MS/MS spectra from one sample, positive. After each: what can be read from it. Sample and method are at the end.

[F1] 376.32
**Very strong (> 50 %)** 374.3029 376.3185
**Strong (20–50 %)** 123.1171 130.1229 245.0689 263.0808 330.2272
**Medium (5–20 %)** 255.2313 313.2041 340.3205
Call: Fragments with one fitting formula: 130.1229 C7H16NO+, 123.1171 C9H15+. Eluted at 31.4 min.

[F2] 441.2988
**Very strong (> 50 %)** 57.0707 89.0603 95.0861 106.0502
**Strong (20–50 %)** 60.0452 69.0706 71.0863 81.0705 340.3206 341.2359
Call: Fragments with one fitting formula: 106.0502 C3H8NO3+, 95.0861 C7H11+, 89.0603 C4H9O2+. Eluted at 31.4 min.

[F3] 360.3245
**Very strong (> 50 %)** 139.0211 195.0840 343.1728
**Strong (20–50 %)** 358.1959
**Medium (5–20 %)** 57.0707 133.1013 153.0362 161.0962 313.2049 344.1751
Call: Fragments with one fitting formula: 133.1013 C10H13+, 57.0707 C4H9+. Eluted at 31.4 min.

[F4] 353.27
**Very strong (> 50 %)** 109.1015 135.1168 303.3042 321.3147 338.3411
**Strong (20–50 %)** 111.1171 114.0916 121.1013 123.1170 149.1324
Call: Fragments with one fitting formula: 135.1168 C10H15+, 111.1171 C8H15+, 109.1015 C8H13+. Eluted at 31.4 min.

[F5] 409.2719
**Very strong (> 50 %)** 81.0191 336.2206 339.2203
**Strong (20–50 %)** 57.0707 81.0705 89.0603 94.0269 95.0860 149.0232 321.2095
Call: Fragments with one fitting formula: 89.0603 C4H9O2+, 81.0705 C6H9+, 57.0707 C4H9+. Eluted at 31.4 min.

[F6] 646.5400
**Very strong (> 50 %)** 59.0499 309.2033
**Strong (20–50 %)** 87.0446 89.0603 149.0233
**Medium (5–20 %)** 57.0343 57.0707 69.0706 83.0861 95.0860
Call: Fragments with one fitting formula: 89.0603 C4H9O2+, 87.0446 C4H7O2+, 59.0499 C3H7O+. Eluted at 31.4 min.

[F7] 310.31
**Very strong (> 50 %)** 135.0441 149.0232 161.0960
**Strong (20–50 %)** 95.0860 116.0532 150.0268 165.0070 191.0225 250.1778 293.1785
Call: Fragments with one fitting formula: 95.0860 C7H11+. Eluted at 31.5 min.

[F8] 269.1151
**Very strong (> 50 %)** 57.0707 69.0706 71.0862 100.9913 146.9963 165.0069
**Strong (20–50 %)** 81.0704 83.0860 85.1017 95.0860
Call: Fragments with one fitting formula: 71.0862 C5H11+, 69.0706 C5H9+, 57.0707 C4H9+. Eluted at 31.5 min.

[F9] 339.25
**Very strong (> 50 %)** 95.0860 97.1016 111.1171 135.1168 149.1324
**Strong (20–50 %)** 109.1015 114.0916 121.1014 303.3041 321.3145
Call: Fragments with one fitting formula: 135.1168 C10H15+, 97.1016 C7H13+, 95.0860 C7H11+. Eluted at 31.5 min.

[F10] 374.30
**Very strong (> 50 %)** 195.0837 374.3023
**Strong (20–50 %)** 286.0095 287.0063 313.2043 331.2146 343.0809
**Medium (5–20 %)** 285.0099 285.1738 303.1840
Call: Not annotated. Eluted at 31.5 min.

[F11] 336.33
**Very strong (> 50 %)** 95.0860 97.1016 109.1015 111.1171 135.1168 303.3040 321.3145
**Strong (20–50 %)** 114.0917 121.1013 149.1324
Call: Fragments with one fitting formula: 135.1168 C10H15+, 97.1016 C7H13+, 95.0860 C7H11+. Eluted at 31.5 min.

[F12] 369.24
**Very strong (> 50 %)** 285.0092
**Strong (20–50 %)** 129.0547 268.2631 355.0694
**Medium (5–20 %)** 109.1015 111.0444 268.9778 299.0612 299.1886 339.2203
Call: Likely siloxane background ion. Eluted at 31.5 min.

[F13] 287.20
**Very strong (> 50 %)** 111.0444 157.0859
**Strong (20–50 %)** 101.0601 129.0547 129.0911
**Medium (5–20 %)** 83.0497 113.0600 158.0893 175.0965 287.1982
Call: Fragments with one fitting formula: 113.0600 C6H9O2+, 111.0444 C6H7O2+, 101.0601 C5H9O2+. Eluted at 31.5 min.

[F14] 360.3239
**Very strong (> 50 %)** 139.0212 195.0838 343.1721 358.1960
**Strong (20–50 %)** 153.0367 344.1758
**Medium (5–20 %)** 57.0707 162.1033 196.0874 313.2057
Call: Fragments with one fitting formula: 57.0707 C4H9+. Eluted at 31.6 min.

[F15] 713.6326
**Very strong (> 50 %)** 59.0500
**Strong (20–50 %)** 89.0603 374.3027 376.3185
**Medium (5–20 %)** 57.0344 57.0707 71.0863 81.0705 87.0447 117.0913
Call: Fragments with one fitting formula: 89.0603 C4H9O2+, 87.0447 C4H7O2+, 59.0500 C3H7O+. Eluted at 31.6 min.

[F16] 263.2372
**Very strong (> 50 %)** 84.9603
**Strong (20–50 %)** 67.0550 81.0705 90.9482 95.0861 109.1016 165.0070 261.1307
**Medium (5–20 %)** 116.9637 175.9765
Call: Fragments with one fitting formula: 109.1016 C8H13+, 95.0861 C7H11+, 81.0705 C6H9+. Eluted at 31.6 min.

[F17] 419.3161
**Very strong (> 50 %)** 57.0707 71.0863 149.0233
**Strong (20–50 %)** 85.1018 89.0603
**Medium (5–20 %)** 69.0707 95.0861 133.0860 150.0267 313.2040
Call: Fragments with one fitting formula: 85.1018 C6H13+, 71.0863 C5H11+, 57.0707 C4H9+. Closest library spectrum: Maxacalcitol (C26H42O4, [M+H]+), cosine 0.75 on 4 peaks; too weak to name it. Eluted at 31.6 min.

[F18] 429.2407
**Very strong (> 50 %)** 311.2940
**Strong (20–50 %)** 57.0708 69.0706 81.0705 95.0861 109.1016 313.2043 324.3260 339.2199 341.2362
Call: Fragments with one fitting formula: 95.0861 C7H11+, 81.0705 C6H9+, 69.0706 C5H9+. Eluted at 31.6 min.

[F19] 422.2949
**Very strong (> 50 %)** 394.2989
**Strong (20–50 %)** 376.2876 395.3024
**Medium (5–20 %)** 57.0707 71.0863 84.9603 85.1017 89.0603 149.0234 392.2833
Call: Fragments with one fitting formula: 89.0603 C4H9O2+, 85.1017 C6H13+, 71.0863 C5H11+. Eluted at 31.6 min.

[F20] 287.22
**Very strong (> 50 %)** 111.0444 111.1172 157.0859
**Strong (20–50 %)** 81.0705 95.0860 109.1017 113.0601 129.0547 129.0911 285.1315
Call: Fragments with one fitting formula: 81.0705 C6H9+. Eluted at 31.6 min.

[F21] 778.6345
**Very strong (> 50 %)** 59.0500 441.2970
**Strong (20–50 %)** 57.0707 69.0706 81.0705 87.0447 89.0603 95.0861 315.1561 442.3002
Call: Fragments with one fitting formula: 95.0861 C7H11+, 89.0603 C4H9O2+, 59.0500 C3H7O+. Eluted at 31.6 min.

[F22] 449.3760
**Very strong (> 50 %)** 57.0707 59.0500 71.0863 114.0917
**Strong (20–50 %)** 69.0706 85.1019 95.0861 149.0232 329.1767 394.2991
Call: Fragments with one fitting formula: 114.0917 C6H12NO+, 59.0500 C3H7O+, 57.0707 C4H9+. Eluted at 31.6 min.

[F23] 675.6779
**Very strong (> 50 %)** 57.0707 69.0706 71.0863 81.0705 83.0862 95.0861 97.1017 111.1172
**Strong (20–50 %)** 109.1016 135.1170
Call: Fragments with one fitting formula: 97.1017 C7H13+, 83.0862 C6H11+, 69.0706 C5H9+. Eluted at 31.6 min.

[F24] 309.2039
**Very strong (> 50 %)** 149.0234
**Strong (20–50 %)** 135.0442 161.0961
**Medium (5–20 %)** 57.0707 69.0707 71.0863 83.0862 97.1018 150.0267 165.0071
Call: Fragments with one fitting formula: 83.0862 C6H11+, 71.0863 C5H11+, 69.0707 C5H9+. Eluted at 31.6 min.

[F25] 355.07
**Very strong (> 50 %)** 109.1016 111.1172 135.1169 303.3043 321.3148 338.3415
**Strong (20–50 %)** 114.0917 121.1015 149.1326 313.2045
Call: Fragments with one fitting formula: 135.1169 C10H15+, 111.1172 C8H15+, 109.1016 C8H13+. Eluted at 31.6 min.

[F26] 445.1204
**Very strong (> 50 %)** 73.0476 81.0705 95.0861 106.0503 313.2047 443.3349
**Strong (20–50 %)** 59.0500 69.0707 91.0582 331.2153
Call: Fragments with one fitting formula: 106.0503 C3H8NO3+, 95.0861 C7H11+, 81.0705 C6H9+. Eluted at 31.6 min.

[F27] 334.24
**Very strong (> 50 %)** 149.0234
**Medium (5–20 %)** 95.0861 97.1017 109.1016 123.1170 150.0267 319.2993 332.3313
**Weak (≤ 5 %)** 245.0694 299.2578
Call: Fragments with one fitting formula: 109.1016 C8H13+, 97.1017 C7H13+, 95.0861 C7H11+. Eluted at 31.6 min.

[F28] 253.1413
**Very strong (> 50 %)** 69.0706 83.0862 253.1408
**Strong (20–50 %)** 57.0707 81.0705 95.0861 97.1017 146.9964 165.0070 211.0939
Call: Fragments with one fitting formula: 83.0862 C6H11+, 69.0706 C5H9+, 57.0707 C4H9+. Eluted at 31.6 min.

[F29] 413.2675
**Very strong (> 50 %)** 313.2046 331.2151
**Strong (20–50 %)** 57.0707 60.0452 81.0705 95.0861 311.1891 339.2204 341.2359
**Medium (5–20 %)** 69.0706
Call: Fragments with one fitting formula: 95.0861 C7H11+, 81.0705 C6H9+, 60.0452 C2H6NO+. Eluted at 31.6 min.

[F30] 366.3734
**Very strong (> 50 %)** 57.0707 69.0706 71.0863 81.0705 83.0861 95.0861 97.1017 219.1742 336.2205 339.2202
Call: Fragments with one fitting formula: 83.0861 C6H11+, 69.0706 C5H9+, 57.0707 C4H9+. Eluted at 31.6 min.

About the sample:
Organism or sample type: Theonella swinhoei
Acquired on: Q Exactive
Preparation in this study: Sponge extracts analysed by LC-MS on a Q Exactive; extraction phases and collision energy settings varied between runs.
Study design: Extracts of Theonella swinhoei (white chemotype) sponges from Israel and Japan were analysed by LC-MS to study production of theonellamide peptides. Runs cover whole sponge, separated cell fractions and different extraction or acquisition settings.
Study: Theonella swinhoei (white chemotype)
